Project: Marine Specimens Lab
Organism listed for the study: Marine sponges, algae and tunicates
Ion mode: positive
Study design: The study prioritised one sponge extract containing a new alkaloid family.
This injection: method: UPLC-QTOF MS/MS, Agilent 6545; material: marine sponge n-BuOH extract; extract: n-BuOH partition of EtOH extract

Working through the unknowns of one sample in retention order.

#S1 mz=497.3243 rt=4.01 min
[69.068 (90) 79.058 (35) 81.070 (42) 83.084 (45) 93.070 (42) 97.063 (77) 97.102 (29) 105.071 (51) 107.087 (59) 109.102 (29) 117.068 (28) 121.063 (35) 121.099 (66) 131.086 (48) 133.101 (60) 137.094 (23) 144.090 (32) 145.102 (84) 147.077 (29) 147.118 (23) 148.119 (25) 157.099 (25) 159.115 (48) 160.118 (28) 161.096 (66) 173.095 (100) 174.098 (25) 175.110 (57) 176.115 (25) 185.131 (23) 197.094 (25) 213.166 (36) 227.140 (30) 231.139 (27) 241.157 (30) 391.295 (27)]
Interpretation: Small ions: 145.102 C11H13+, 133.101 C10H13+, 131.086 C10H11+, 109.102 C8H13+, 97.102 C7H13+, 93.070 C7H9+, 83.084 C6H11+, 81.070 C6H9+, 69.068 C5H9+. No formula scored well. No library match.

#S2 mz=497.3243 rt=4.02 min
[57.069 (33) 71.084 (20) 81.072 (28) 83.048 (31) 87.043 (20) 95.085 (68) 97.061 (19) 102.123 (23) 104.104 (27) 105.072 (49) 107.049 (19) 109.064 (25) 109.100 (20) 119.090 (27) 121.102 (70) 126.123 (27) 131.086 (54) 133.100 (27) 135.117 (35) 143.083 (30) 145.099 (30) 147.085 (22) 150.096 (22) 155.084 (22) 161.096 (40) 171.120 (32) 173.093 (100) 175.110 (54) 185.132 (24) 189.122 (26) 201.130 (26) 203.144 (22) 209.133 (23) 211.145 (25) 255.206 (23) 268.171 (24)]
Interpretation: Best ion formula, uncertain: C31H45O5+. Some main peaks are unassigned, so the spectrum may be mixed.

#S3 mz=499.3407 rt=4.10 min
[55.053 (4)[C4H7+] 69.070 (14)[C5H9+] 81.070 (11)[C6H9+] 83.048 (12)[C5H7O+] 83.086 (7)[C6H11+] 91.053 (4)[C7H7+] 93.070 (6)[C7H9+] 95.086 (15)[C7H11+] 97.065 (97)[C6H9O+] 98.069 (6) 107.085 (20)[C8H11+] 108.090 (7) 109.065 (100)[C7H9O+] 109.102 (18)[C8H13+] 110.068 (10) 121.101 (20)[C9H13+] 123.082 (9)[C8H11O+] 123.118 (6)[C9H15+] 131.085 (5)[C10H11+] 133.102 (7)[C10H13+] 145.100 (8)[C11H13+] 147.117 (18)[C11H15+] 149.092 (4) 157.101 (9)[C12H13+] 159.115 (7)[C12H15+] 161.131 (5)[C12H17+] 163.109 (5) 173.134 (14) 175.149 (5)[C13H19+] 187.147 (5)[C14H19+] 191.141 (6) 197.131 (4)[C15H17+] 199.146 (4)[C15H19+] 211.149 (7)[C16H19+] 295.204 (4)[C21H27O+] 311.238 (6)[C22H31O+]]
Interpretation: Likely formula C31H46O5 ([M+H]+, ion C31H47O5+).

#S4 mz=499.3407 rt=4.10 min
[55.053 (5)[C4H7+] 69.069 (12)[C5H9+] 70.075 (4) 81.069 (7)[C6H9+] 82.071 (4) 93.069 (9)[C7H9+] 95.084 (7)[C7H11+] 97.065 (81)[C6H9O+] 97.103 (6) 98.067 (5) 105.068 (5) 107.084 (9) 109.065 (100)[C7H9O+] 109.101 (16)[C8H13+] 121.098 (8) 123.078 (6) 123.118 (10)[C9H15+] 131.084 (8) 133.103 (5) 137.092 (5) 145.099 (16) 147.117 (7)[C11H15+] 161.132 (13)[C12H17+] 173.131 (14)[C13H17+] 177.128 (7)[C12H17O+] 187.147 (6)[C14H19+] 188.153 (6) 189.126 (5)[C13H17O+] 189.160 (5) 201.127 (4)[C14H17O+] 201.161 (4) 253.197 (6)[C19H25+] 269.186 (8) 270.189 (5) 271.208 (4) 393.309 (4)]
Interpretation: Likely formula C31H46O5 ([M+H]+, ion C31H47O5+).

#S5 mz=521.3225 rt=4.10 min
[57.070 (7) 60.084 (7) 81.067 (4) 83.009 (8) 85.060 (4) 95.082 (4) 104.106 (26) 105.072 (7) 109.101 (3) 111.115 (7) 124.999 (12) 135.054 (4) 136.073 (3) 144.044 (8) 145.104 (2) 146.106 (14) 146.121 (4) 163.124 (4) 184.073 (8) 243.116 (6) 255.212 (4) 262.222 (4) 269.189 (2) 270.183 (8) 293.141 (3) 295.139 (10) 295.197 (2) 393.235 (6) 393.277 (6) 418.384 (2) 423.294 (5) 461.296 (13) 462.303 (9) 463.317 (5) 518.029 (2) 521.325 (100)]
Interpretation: Small ions: 109.101 C8H13+, 104.106 C5H14NO+, 57.070 C4H9+. Commonly read as 104.106 (choline), though other structures fit. No formula scored well. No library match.

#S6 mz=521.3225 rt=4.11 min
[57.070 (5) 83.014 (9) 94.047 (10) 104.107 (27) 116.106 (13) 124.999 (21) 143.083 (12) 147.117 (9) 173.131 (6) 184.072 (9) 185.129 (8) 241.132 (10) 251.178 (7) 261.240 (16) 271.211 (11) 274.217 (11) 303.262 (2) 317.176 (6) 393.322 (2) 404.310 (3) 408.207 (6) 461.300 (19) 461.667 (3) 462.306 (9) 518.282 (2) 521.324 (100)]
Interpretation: Precursor loses C2H4O2 to 461.300. Small ions: 147.117 C11H15+, 104.107 C5H14NO+, 83.014 C4H3O2+, 57.070 C4H9+. Commonly read as 104.107 (choline), though other structures fit. No formula scored well. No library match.

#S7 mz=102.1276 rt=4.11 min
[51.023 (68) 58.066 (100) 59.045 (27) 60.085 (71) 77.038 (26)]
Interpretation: Composition C6H16N+; not identified further.

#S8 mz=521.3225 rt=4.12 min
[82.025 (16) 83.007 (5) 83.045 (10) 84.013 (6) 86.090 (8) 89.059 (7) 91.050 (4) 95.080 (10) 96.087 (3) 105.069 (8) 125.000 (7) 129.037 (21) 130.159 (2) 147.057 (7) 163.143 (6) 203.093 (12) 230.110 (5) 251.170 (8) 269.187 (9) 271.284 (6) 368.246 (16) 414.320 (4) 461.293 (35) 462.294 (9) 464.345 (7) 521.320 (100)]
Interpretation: Composition C31H46NaO5+; not identified further. This ion alone may not settle the call.
